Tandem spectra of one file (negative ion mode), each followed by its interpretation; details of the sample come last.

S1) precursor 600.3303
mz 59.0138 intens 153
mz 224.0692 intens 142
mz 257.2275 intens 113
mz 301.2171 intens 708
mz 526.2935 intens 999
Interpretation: Ranked ion formulas (unconfirmed): C30H51NO9P-, score 0.90. Top candidate: [M-H]- of C30H52NO9P. If C30H51NO9P-: fragment formulas: 526.2935 C27H45NO7P-, 301.2171 C20H29O2-, 257.2275 C19H29-, 224.0692 C7H15NO5P-, 59.0138 C2H3O2-. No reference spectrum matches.

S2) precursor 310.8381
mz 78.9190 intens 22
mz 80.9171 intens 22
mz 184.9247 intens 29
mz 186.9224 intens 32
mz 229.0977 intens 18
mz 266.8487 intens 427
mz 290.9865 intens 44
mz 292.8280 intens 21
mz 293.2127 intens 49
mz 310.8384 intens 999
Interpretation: Reads as inorganic or metal-containing ion. Confidence 0.80.

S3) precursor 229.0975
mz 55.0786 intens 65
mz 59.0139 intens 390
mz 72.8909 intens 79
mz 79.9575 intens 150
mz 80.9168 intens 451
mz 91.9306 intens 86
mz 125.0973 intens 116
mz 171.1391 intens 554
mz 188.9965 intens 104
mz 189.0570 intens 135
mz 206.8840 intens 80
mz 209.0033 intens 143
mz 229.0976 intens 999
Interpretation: No formula scored well. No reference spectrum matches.

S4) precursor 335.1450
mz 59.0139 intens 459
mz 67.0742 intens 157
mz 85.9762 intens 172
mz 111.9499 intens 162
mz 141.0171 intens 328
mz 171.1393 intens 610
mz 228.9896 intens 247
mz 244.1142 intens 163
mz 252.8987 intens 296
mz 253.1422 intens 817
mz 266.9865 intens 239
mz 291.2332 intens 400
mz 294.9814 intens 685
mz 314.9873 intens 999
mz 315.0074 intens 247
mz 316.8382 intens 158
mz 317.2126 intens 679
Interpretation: No formula scored well. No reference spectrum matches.

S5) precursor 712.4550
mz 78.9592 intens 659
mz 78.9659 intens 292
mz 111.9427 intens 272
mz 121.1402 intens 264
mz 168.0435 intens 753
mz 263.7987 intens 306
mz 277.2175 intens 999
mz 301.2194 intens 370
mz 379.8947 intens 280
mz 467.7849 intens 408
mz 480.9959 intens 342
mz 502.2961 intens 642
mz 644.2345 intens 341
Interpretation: Tentatively the lipid PS O-32:4 (C38H68NO9P, [M-H]-).

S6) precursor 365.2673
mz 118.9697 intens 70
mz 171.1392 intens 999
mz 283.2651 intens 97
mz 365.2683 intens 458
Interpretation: Ranked ion formulas (unconfirmed): C20H36F3O2-, score 0.14. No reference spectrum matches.

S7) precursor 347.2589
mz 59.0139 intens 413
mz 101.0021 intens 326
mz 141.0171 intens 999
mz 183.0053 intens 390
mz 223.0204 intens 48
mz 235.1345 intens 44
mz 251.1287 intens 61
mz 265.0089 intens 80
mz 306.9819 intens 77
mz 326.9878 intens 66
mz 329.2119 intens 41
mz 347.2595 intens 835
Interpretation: Best ion formula, uncertain: C22H35O3-.

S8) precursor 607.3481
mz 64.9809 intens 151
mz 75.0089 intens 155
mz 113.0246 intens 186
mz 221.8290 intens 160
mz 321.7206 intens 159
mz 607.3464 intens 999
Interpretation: Best ion formula, uncertain: C33H51O10-.

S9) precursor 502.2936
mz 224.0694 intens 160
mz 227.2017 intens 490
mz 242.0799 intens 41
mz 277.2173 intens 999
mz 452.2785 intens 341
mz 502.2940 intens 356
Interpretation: Likely formula C25H46NO7P ([M-H]-, ion C25H45NO7P-). Class: Glycerophospholipids. Confidence 0.93.
Candidates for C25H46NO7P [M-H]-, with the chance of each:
- CCC=CCC=CCC=CCCCCCCCC(=O)OCC(O)COP(=O)(O)OCCN(C)C, p=30%
- other, p=70%
Fragment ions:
- 502.2940 precursor
- 452.2785 C21H43NO7P-
- 277.2173 C18H29O2-
- 242.0799 C7H17NO6P-
- 227.2017 C14H27O2-
- 224.0694 C7H15NO5P-

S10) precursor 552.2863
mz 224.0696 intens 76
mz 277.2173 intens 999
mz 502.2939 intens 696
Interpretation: Tentatively the lipid LPC 18:3 (C26H48NO7P, [M+Cl]-). Confidence 0.59.
Fragment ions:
- 277.2173 C18H29O2-

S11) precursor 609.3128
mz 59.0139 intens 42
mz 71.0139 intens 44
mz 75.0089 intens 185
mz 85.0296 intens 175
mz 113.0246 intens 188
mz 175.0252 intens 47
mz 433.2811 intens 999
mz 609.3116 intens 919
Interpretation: Precursor loses C6H8O6 to 433.2811. Ranked ion formulas (unconfirmed): C28H49O14-, score 0.79; C29H45N4O10-, score 0.14. If C28H49O14-: assigned ions: 433.2811 C22H41O8-, 175.0252 C6H7O6-, 113.0246 C5H5O3-, 85.0296 C4H5O2-, 75.0089 C2H3O3-, 71.0139 C3H3O2-, 59.0139 C2H3O2-. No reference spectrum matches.

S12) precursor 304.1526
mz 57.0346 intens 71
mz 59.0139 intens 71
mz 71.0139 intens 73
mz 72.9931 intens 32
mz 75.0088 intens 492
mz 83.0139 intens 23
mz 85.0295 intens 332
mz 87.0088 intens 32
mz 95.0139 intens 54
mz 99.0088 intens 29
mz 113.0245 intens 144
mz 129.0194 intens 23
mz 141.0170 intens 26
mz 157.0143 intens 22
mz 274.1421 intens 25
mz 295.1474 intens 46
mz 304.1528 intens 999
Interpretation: No formula scored well. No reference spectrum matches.

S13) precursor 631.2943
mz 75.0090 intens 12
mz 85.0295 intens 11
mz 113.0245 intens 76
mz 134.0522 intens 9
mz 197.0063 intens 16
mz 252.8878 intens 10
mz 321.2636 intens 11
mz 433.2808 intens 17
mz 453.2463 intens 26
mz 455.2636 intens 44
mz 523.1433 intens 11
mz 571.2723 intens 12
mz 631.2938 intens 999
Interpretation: Precursor loses C6H8O6 to 455.2636. No formula scored well. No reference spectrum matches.

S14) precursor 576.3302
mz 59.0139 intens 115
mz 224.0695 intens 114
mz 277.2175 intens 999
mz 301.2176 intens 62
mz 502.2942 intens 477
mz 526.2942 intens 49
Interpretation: Likely formula C26H48NO7P ([M+CH3COO]-, ion C28H51NO9P-). Confidence 0.85.
Fragment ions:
- 526.2942 C27H45NO7P-
- 502.2942 C25H45NO7P-
- 301.2176 C20H29O2-
- 277.2175 C18H29O2-
- 224.0695 C7H15NO5P-
- 59.0139 C2H3O2-

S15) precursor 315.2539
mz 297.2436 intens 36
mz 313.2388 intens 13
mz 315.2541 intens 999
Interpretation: Tentatively 11,18-dihydroxyoctadecanoic acid, O=C(O)CCCCCCCCCC(O)CCCCCCCO or a related isomer (C18H36O4, [M-H]-). Confidence 0.51.
Candidates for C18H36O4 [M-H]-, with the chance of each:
- 11,18-dihydroxyoctadecanoic acid, O=C(O)CCCCCCCCCC(O)CCCCCCCO, p=10%
- 9,18-dihydroxyoctadecanoic acid, O=C(O)CCCCCCCC(O)CCCCCCCCCO, p=10%
- 10,18-dihydroxyoctadecanoic acid, O=C(O)CCCCCCCCC(O)CCCCCCCCO, p=8%
- 9,10-Dihydroxystearic acid, CCCCCCCCC(O)C(O)CCCCCCCC(=O)O, p=6%
- 12,18-dihydroxyoctadecanoate, O=C(O)CCCCCCCCCCC(O)CCCCCCO, p=5%
- other, p=61%
Fragment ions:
- 315.2541 precursor
- 297.2436 C18H33O3-

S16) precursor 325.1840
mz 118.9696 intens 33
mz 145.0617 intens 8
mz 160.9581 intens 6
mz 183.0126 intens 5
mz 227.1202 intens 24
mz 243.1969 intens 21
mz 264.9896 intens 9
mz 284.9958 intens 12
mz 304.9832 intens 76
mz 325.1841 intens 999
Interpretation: Best ion formula, uncertain: C18H29O3S-. This spectrum alone may not be enough to confirm it.
